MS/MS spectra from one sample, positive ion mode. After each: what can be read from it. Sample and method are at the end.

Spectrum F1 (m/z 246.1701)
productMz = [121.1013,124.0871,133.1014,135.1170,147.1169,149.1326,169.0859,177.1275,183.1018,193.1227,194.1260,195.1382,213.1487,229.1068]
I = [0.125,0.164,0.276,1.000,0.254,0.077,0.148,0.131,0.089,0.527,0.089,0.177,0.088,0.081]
C12H24NO4+; most likely C12H20O4 as [M+NH4]+. No structure assigned. Retention 2.6 min.
Fragment ions: 193.1227: C12H17O2+ loss of 2 H2O + NH3 | 183.1018: C10H15O3+ loss of C2H9NO | 169.0859: C9H13O3+ loss of C3H11NO | 149.1326: C11H17+ loss of CH7NO4 | 147.1169: C11H15+ loss of CH9NO4 | 135.1170: C10H15+ | 133.1014: C10H13+ | 121.1013: C9H13+

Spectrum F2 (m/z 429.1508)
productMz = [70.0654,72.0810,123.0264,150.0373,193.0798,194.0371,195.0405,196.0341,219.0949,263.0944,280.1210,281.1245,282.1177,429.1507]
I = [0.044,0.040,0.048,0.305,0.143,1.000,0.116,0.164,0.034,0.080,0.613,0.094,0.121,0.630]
[M+H]+ of C22H25ClN4OS; best candidate, uncertain: CSc1ccccc1C(=N)N1CCN(CCc2cc3c(cc2Cl)NC(=O)C3)CC1. Class: Indoles and derivatives. Retention 2.6 min.
Fragment ions: 429.1507: C22H26ClN4OS+ precursor | 280.1210: C14H19ClN3O+ | 263.0944: C14H16ClN2O+ | 196.0341: C13H8S+• | 194.0371: C10H9ClNO+ | 193.0798: C10H13N2S+ | 150.0373: C8H8NS+ | 123.0264: C7H7S+ | 72.0810: C4H10N+ | 70.0654: C4H8N+
Ranked candidates for C22H25ClN4OS [M+H]+: CSc1ccccc1C(=N)N1CCN(CCc2cc3c(cc2Cl)NC(=O)C3)CC1 0.64 | none of these 0.36

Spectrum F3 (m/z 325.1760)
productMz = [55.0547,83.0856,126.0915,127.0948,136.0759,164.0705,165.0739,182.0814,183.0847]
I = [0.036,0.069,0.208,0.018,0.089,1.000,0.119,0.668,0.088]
Ion formula probably C16H25N2O5+. This scan alone may not settle the call. Retention 2.7 min.
Fragment ions: 182.0814: C9H12NO3+ | 164.0705: C9H10NO2+ | 136.0759: C8H10NO+ | 126.0915: C7H12NO+ | 83.0856: C6H11+

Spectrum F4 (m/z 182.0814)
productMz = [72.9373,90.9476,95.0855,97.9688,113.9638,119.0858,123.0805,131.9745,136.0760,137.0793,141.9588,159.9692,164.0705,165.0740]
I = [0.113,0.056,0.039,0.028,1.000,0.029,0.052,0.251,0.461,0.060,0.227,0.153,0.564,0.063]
Ion formula probably C9H12NO3+. Some main peaks are unassigned, so the spectrum may be mixed. Retention 2.7 min.

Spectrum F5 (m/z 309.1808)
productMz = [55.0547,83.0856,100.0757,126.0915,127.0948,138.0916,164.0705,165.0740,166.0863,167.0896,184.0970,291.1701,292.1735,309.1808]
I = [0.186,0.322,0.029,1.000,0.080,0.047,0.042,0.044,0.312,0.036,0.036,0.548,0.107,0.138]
The ion is C16H25N2O4+. This scan alone may not settle the call. Retention 2.9 min.
Fragment ions: 309.1808: C16H25N2O4+ precursor | 291.1701: C16H23N2O3+ loss of H2O | 166.0863: C9H12NO2+ | 164.0705: C9H10NO2+ | 138.0916: C8H12NO+ | 126.0915: C7H12NO+ | 83.0856: C6H11+ | 55.0547: C4H7+

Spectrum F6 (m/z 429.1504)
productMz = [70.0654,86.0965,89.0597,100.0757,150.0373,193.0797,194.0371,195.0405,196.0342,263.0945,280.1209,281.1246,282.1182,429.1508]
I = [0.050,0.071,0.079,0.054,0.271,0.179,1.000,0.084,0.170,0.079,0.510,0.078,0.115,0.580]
[M+H]+ of C22H25ClN4OS; best candidate, uncertain: CSc1ccccc1C(=N)N1CCN(CCc2cc3c(cc2Cl)NC(=O)C3)CC1. Retention 3.0 min.
Fragment ions: 429.1508: C22H26ClN4OS+ precursor | 280.1209: C14H19ClN3O+ | 263.0945: C14H16ClN2O+ | 196.0342: C13H8S+• | 194.0371: C10H9ClNO+ | 193.0797: C10H13N2S+ | 150.0373: C8H8NS+ | 100.0757: C5H10NO+ | 86.0965: C5H12N+ | 70.0654: C4H8N+
Ranked candidates for C22H25ClN4OS [M+H]+: CSc1ccccc1C(=N)N1CCN(CCc2cc3c(cc2Cl)NC(=O)C3)CC1 0.62 | none of these 0.38

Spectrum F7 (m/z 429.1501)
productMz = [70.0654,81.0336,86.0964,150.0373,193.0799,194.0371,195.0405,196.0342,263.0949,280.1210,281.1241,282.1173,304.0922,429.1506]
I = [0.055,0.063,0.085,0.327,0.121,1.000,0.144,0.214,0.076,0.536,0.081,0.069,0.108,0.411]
[M+H]+ of C22H25ClN4OS; best candidate, uncertain: CSc1ccccc1C(=N)N1CCN(CCc2cc3c(cc2Cl)NC(=O)C3)CC1. Class: Indoles and derivatives. Retention 3.2 min.
Fragment ions: 429.1506: C22H26ClN4OS+ precursor | 304.0922: C17H19ClNS+ | 280.1210: C14H19ClN3O+ | 263.0949: C14H16ClN2O+ | 196.0342: C13H8S+• | 194.0371: C10H9ClNO+ | 193.0799: C10H13N2S+ | 150.0373: C8H8NS+ | 86.0964: C5H12N+ | 81.0336: C5H5O+ | 70.0654: C4H8N+
Ranked candidates for C22H25ClN4OS [M+H]+: CSc1ccccc1C(=N)N1CCN(CCc2cc3c(cc2Cl)NC(=O)C3)CC1 0.61 | none of these 0.39

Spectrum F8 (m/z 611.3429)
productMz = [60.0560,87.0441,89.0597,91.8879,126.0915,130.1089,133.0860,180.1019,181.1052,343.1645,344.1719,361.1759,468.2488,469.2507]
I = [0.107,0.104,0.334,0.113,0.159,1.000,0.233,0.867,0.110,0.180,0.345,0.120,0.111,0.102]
Ion formula probably C33H47N4O7+. Retention 3.3 min.
Fragment ions: 469.2507: C30H33N2O3+ | 468.2488: C26H34N3O5+ | 361.1759: C19H25N2O5+ | 344.1719: C16H26NO7+ | 343.1645: C19H23N2O4+ | 180.1019: C10H14NO2+ | 126.0915: C7H12NO+ | 87.0441: C4H7O2+

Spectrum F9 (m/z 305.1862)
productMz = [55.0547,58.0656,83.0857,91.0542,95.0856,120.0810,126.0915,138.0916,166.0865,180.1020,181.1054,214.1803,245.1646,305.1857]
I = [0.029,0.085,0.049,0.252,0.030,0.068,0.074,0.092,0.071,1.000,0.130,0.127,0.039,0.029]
Ranked ion formulas (unconfirmed): C17H25N2O3+, score 0.60. If right, neutral C17H24N2O3, [M+H]+. Assuming C17H25N2O3+: main product ions: 180.1020 C10H14NO2+, 166.0865 C9H12NO2+, 138.0916 C8H12NO+, 126.0915 C7H12NO+, 120.0810 C8H10N+, 91.0542 C7H7+, 83.0857 C6H11+, 58.0656 C3H8N+. Retention 3.3 min.

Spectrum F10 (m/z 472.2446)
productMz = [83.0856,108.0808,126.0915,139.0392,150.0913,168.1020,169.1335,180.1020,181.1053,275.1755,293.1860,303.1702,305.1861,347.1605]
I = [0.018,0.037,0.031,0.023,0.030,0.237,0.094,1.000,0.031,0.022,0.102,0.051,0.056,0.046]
Ion formula probably C25H34N3O6+. Retention 3.4 min.
Fragment ions: 347.1605: C18H23N2O5+ | 305.1861: C17H25N2O3+ | 303.1702: C17H23N2O3+ | 293.1860: C16H25N2O3+ | 180.1020: C10H14NO2+ | 169.1335: C9H17N2O+ | 168.1020: C9H14NO2+

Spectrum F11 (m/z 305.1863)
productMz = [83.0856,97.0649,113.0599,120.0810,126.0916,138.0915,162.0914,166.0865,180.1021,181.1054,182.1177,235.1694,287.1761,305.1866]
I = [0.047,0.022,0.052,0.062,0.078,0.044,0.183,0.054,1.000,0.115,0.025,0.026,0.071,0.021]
Ranked ion formulas (unconfirmed): C17H25N2O3+, score 0.89. If right, neutral C17H24N2O3, [M+H]+. Assuming C17H25N2O3+: fragment formulas: 287.1761 C17H23N2O2+, 180.1021 C10H14NO2+, 166.0865 C9H12NO2+, 162.0914 C10H12NO+, 138.0915 C8H12NO+, 126.0916 C7H12NO+, 120.0810 C8H10N+, 113.0599 C6H9O2+, 83.0856 C6H11+. Retention 3.5 min.

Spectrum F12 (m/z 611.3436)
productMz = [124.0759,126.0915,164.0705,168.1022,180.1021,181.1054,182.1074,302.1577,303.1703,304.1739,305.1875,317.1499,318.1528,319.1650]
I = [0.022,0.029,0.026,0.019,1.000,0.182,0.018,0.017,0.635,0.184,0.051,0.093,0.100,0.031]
Ion formula probably C33H47N4O7+. Class: Tetrapyrroles and derivatives. Retention 3.6 min.
Fragment ions: 317.1499: C17H21N2O4+ | 305.1875: C17H25N2O3+ | 303.1703: C17H23N2O3+ | 180.1021: C10H14NO2+

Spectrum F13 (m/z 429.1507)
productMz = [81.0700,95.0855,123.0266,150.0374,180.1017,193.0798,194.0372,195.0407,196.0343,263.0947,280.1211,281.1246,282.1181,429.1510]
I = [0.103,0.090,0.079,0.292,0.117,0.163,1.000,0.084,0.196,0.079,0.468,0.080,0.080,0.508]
[M+H]+ of C22H25ClN4OS; a weak lead is CSc1ccccc1C(=N)N1CCN(CCc2cc3c(cc2Cl)NC(=O)C3)CC1 or something close to it. Retention 3.6 min.
Fragment ions: 429.1510: C22H26ClN4OS+ precursor | 280.1211: C14H19ClN3O+ | 263.0947: C14H16ClN2O+ | 196.0343: C13H8S+• | 194.0372: C10H9ClNO+ | 193.0798: C10H13N2S+ | 150.0374: C8H8NS+ | 123.0266: C7H7S+ | 95.0855: C7H11+ | 81.0700: C6H9+
Ranked candidates for C22H25ClN4OS [M+H]+: CSc1ccccc1C(=N)N1CCN(CCc2cc3c(cc2Cl)NC(=O)C3)CC1 0.41 | none of these 0.59

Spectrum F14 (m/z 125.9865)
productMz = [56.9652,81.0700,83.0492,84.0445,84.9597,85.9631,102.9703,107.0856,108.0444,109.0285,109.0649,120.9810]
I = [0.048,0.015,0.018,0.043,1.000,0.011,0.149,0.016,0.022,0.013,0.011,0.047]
Reads as calcium adduct ion (CaC3H4NO2+). Retention 3.7 min.

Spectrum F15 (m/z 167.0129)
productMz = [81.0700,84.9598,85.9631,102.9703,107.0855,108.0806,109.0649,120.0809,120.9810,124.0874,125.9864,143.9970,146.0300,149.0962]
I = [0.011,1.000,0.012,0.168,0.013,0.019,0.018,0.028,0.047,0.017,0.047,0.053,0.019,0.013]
Reads as inorganic or metal-containing ion. Retention 3.7 min.

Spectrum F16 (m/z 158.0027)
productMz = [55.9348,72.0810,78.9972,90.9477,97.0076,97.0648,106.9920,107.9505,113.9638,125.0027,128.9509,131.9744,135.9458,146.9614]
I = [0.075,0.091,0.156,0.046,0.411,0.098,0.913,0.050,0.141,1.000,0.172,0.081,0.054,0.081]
Unknown. Retention 3.8 min.

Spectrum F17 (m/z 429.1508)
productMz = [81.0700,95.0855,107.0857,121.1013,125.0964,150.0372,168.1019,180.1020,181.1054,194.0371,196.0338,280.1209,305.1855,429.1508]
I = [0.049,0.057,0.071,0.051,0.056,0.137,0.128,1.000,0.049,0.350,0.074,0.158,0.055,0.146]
[M+H]+ of C22H25ClN4OS; a weak lead is CSc1ccccc1C(=N)N1CCN(CCc2cc3c(cc2Cl)NC(=O)C3)CC1 or something close to it. This scan alone may not settle the call. Retention 3.8 min.
Fragment ions: 429.1508: C22H26ClN4OS+ precursor | 280.1209: C14H19ClN3O+ | 194.0371: C10H9ClNO+ | 150.0372: C8H8NS+ | 125.0964: C8H13O+ | 121.1013: C9H13+ | 107.0857: C8H11+ | 95.0855: C7H11+ | 81.0700: C6H9+
Ranked candidates for C22H25ClN4OS [M+H]+: CSc1ccccc1C(=N)N1CCN(CCc2cc3c(cc2Cl)NC(=O)C3)CC1 0.28 | none of these 0.72

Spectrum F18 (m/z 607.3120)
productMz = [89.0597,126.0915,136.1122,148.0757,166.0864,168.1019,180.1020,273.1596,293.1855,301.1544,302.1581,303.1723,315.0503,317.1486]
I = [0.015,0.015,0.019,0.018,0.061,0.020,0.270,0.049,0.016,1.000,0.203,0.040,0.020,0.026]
Ion formula probably C33H43N4O7+. Retention 3.8 min.
Fragment ions: 301.1544: C17H21N2O3+ | 273.1596: C16H21N2O2+ | 180.1020: C10H14NO2+ | 166.0864: C9H12NO2+

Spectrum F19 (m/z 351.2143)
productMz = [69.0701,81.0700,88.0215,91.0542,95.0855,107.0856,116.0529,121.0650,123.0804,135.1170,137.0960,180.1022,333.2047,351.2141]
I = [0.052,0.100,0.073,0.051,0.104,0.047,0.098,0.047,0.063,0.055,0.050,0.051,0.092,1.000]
Ion formula probably C18H32NaO5+. This ion alone may not settle the call. Retention 4.0 min.
Fragment ions: 351.2141: C18H32NaO5+ precursor | 333.2047: C18H30NaO4+ loss of H2O | 137.0960: C9H13O+ | 135.1170: C10H15+ | 123.0804: C8H11O+ | 121.0650: C8H9O+ | 107.0856: C8H11+ | 95.0855: C7H11+ | 91.0542: C7H7+ | 81.0700: C6H9+ | 69.0701: C5H9+

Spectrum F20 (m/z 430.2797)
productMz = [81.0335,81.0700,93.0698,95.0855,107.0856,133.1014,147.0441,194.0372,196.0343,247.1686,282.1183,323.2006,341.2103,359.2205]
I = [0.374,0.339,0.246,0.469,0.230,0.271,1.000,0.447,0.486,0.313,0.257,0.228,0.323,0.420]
C22H40NO7+; most likely C22H36O7 as [M+NH4]+. No structure assigned. This ion alone may not settle the call. Retention 4.1 min.
Fragment ions: 359.2205: C22H31O4+ loss of H9NO3 | 341.2103: C22H29O3+ loss of H11NO4 | 147.0441: C9H7O2+ | 133.1014: C10H13+ | 107.0856: C8H11+ | 95.0855: C7H11+ | 93.0698: C7H9+ | 81.0700: C6H9+ | 81.0335: C5H5O+

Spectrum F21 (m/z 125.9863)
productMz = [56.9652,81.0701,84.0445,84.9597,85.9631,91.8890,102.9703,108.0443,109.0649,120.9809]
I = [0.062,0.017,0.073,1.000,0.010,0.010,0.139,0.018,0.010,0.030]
Reads as calcium adduct ion (CaC3H4NO2+). Retention 4.2 min.

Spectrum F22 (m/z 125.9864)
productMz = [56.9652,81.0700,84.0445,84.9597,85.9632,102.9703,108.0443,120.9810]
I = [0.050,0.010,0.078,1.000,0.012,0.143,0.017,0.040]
Reads as calcium adduct ion (CaC3H4NO2+). Retention 4.3 min.

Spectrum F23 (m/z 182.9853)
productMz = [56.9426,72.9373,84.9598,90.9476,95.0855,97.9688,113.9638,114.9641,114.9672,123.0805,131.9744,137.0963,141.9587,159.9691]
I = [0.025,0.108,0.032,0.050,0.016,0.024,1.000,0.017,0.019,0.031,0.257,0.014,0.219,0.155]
Reads as inorganic or metal-containing ion. Retention 4.4 min.

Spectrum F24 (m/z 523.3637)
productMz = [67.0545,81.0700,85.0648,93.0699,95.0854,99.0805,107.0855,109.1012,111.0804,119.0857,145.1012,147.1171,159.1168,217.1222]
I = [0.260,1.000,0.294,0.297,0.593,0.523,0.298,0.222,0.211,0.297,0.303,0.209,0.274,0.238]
Ranked ion formulas (unconfirmed): C30H51O7+, score 0.74. Assuming C30H51O7+: fragment formulas: 217.1222 C14H17O2+, 159.1168 C12H15+, 147.1171 C11H15+, 145.1012 C11H13+, 119.0857 C9H11+, 111.0804 C7H11O+, 109.1012 C8H13+, 107.0855 C8H11+, 99.0805 C6H11O+, 95.0854 C7H11+, 93.0699 C7H9+, 85.0648 C5H9O+, 81.0700 C6H9+, 67.0545 C5H7+. Retention 4.4 min.

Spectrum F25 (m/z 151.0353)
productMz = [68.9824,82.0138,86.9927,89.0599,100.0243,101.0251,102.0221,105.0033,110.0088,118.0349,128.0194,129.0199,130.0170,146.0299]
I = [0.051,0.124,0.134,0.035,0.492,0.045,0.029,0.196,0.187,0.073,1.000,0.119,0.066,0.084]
Reads as magnesium adduct ion (MgC5H7N2O2+). Retention 4.4 min.

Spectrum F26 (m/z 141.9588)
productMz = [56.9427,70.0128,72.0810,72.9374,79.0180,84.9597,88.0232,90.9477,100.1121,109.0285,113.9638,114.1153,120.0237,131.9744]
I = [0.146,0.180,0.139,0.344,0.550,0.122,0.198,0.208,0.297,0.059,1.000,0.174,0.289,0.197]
Reads as iron adduct ion (FeC3H4NO2+). Retention 4.4 min.

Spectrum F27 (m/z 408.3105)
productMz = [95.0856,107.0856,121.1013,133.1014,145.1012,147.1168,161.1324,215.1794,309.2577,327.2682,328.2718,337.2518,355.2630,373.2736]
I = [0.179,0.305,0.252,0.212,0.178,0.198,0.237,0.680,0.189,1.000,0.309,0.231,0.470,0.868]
[M+NH4]+ of C24H38O4; best candidate, uncertain: 12-Ketolithocholic acid, CC(CCC(=O)O)C1CCC2C3CCC4CC(O)CCC4(C)C3CC(=O)C12C. Retention 4.4 min.
Fragment ions: 373.2736: C24H37O3+ loss of H2O + NH3 | 355.2630: C24H35O2+ loss of 2 H2O + NH3 | 337.2518: C24H33O+ loss of H9NO3 | 327.2682: C23H35O+ loss of CH7NO3 | 309.2577: C23H33+ loss of CH9NO4 | 215.1794: C16H23+ | 161.1324: C12H17+ | 147.1168: C11H15+ | 145.1012: C11H13+ | 133.1014: C10H13+ | 121.1013: C9H13+ | 107.0856: C8H11+ | 95.0856: C7H11+
Ranked candidates for C24H38O4 [M+NH4]+: 12-Ketolithocholic acid, CC(CCC(=O)O)C1CCC2C3CCC4CC(O)CCC4(C)C3CC(=O)C12C 0.53 | 7beta-Hydroxy-12-oxo-5beta-cholan-24-oic Acid, CC(CCC(=O)O)C1CCC2C3C(O)CC4CCCCC4(C)C3CC(=O)C12C 0.07 | 3a,7k-chenodeoxy-cholic-acid, CC(CCC(=O)O)C1CCC2C3C(=O)CC4CC(O)CCC4(C)C3CCC12C 0.06 | none of these 0.34

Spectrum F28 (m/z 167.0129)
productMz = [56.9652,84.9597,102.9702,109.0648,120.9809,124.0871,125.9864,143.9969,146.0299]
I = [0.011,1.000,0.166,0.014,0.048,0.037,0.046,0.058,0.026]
Reads as inorganic or metal-containing ion. Retention 4.6 min.

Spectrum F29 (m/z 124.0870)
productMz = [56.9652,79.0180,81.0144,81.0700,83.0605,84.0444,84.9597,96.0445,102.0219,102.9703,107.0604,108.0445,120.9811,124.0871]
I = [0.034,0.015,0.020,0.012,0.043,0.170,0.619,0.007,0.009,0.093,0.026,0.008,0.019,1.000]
Ion formula probably C6H10N3+. This spectrum alone may not be enough to confirm it. Retention 4.7 min.

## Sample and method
Sample origin: Homo sapiens
Acquired on: Q Exactive
Preparation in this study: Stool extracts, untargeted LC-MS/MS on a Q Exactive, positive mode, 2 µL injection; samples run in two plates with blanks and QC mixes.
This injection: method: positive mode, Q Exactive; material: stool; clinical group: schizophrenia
Project: Schizophrenia and aging study
Accession: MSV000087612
